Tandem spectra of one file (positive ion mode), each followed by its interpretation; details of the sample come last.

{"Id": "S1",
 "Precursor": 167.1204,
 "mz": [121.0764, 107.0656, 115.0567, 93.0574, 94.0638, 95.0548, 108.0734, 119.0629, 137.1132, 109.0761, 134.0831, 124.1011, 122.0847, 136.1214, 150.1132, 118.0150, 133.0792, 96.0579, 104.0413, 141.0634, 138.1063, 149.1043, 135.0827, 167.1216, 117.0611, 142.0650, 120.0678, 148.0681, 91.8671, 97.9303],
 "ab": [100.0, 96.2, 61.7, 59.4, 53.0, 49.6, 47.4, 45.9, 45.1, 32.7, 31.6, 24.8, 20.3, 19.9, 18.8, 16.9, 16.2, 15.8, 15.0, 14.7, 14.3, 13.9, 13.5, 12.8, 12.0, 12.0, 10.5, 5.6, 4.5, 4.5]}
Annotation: Tentative composition C9H15N2O+. This scan alone may not settle the call. Some main peaks are unassigned, so the spectrum may be mixed. tR 7.4 min.

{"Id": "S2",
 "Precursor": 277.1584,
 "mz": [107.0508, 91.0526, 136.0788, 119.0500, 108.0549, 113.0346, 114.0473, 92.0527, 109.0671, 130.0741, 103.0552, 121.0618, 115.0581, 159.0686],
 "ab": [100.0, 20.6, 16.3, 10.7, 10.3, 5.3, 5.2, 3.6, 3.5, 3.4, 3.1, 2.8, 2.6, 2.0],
 "label": ["C7H7O+", "C7H7+", "", "C8H7O+", "", "C4H5N2O2+", "", "", "", "", "", "", "", ""]}
Annotation: Likely Cyclo(Tyr-Leu), CC(C)CC1NC(=O)C(Cc2ccc(O)cc2)NC1=O or a close isomer (C15H20N2O3, [M+H]+). tR 7.7 min.
Candidates for C15H20N2O3 [M+H]+, with the chance of each: Cyclo(Tyr-Leu), CC(C)CC1NC(=O)C(Cc2ccc(O)cc2)NC1=O 0.77; CCC(C)C1NC(=O)C(Cc2ccc(O)cc2)NC1=O 0.14; something else 0.09

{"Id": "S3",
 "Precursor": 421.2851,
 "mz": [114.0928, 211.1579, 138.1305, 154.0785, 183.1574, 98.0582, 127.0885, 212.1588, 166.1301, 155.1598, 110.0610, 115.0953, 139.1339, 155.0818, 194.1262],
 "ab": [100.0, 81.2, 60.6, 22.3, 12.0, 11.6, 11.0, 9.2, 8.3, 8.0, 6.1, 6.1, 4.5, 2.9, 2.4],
 "label": ["C6H12NO+", "", "", "", "", "", "C6H11N2O+", "", "", "", "C6H8NO+", "", "", "", ""]}
Annotation: Tentative composition C22H37N4O4+. tR 7.9 min.
Candidates for C11H18N2O2 [2M+H]+, with the chance of each: Cyclo(proline-leucine), CC(C)CC1NC(=O)C2CCCN2C1=O 0.30; something else 0.70

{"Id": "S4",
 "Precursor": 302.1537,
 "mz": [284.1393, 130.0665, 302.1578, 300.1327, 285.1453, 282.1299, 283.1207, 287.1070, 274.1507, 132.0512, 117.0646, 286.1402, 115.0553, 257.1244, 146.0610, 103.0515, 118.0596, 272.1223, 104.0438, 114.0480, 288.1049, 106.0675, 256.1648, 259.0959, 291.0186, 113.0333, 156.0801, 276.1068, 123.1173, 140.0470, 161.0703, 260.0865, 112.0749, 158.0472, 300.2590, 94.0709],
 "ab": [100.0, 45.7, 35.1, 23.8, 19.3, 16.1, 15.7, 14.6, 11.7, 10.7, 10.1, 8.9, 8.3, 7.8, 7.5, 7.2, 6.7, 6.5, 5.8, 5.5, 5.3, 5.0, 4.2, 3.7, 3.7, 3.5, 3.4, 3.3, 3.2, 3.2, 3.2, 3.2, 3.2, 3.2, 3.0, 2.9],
 "label": ["C16H18N3O2+", "C9H8N+", "", "", "", "", "", "", "", "", "C4H9N2O2+", "", "C9H7+", "", "C9H8NO+", "C3H7N2O2+", "C3H8N3O2+", "", "", "", "", "", "", "", "", "", "", "", "", "", "", "", "", "", "", ""]}
Annotation: Tentative composition C16H20N3O3+. This scan alone may not settle the call. tR 8.0 min.

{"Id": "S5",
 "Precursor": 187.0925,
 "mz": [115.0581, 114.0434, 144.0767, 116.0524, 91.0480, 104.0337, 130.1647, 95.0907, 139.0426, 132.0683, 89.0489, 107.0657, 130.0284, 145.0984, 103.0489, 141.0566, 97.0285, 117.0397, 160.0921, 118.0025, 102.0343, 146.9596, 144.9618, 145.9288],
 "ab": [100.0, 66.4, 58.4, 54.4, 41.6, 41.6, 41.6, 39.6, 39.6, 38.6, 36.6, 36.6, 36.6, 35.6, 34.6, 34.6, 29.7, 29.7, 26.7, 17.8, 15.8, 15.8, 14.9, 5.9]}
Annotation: No annotation. tR 8.1 min.

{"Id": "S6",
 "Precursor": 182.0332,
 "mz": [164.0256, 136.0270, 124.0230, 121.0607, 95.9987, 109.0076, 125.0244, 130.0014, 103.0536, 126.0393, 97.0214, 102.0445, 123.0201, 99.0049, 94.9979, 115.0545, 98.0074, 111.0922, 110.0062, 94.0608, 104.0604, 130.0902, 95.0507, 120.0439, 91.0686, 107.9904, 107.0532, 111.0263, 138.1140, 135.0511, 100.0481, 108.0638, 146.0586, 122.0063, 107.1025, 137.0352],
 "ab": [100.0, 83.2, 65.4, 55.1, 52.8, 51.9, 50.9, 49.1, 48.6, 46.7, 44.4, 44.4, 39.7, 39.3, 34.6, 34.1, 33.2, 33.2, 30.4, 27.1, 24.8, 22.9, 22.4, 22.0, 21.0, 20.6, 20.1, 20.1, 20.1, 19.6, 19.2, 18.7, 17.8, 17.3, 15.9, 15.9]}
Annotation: Precursor loses CH2O2 to 136.0270. By mass alone: 108.0638 C3H10NO3+. tR 8.5 min.

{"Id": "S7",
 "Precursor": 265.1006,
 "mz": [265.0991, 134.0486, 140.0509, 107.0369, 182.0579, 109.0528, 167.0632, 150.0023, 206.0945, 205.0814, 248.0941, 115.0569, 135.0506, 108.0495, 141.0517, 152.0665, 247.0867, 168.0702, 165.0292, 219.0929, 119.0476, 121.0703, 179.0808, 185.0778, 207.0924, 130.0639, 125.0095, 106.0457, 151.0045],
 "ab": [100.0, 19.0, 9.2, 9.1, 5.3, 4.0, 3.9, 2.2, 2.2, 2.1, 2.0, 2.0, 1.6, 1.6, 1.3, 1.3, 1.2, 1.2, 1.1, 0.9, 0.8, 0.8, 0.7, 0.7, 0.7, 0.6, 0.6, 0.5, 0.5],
 "label": ["C16H13N2O2+ (precursor)", "", "C10H6N+", "", "", "", "", "", "C15H12N+", "", "", "", "", "", "", "", "C16H11N2O+", "", "", "C15H11N2+", "C8H7O+", "", "", "", "", "", "", "", ""]}
Annotation: Tentative composition C16H13N2O2+. This scan alone may not settle the call. tR 8.6 min.
Candidates for C16H12N2O2 [M+H]+, with the chance of each: Perlolyrine, OCc1ccc(-c2nccc3c2[nH]c2ccccc23)o1 0.14; OCc1ccc(-c2nccc3[nH]c4ccccc4c23)o1 0.04; something else 0.82

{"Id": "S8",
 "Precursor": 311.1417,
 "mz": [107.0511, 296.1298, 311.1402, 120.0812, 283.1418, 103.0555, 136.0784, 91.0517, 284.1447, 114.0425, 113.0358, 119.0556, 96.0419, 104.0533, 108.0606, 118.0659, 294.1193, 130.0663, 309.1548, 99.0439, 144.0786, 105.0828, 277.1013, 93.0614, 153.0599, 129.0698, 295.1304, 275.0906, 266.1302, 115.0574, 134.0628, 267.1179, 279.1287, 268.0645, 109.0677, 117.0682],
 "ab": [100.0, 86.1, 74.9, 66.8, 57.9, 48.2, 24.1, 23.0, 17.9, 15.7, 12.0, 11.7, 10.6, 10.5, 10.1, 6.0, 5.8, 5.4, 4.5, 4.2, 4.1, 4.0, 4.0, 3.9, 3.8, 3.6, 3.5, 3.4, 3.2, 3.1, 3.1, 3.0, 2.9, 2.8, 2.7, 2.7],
 "label": ["C7H7O+", "", "C18H19N2O3+ (precursor)", "C8H10N+", "C17H19N2O2+", "C8H7+", "", "C2H7N2O2+", "", "", "C4H5N2O2+", "", "", "", "", "C8H8N+", "", "C9H8N+", "", "C5H7O2+", "", "", "", "", "", "", "", "", "", "", "", "", "", "", "", ""]}
Annotation: [M+H]+ of C18H18N2O3; a weak lead is cyclo(L-Tyr-Phe), O=C1NC(Cc2ccc(O)cc2)C(=O)NC1Cc1ccccc1 or something close to it. This scan alone may not settle the call. tR 8.9 min.
Candidates for C18H18N2O3 [M+H]+, with the chance of each: cyclo(L-Tyr-Phe), O=C1NC(Cc2ccc(O)cc2)C(=O)NC1Cc1ccccc1 0.62; something else 0.38

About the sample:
Organism: Micromonospora craterilacus
Instrument: micrOTOF-Q II
Preparation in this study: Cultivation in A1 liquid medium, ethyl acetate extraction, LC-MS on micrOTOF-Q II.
Sample metadata: material: culture extract; medium: A1 liquid medium; extract: ethyl acetate
Project: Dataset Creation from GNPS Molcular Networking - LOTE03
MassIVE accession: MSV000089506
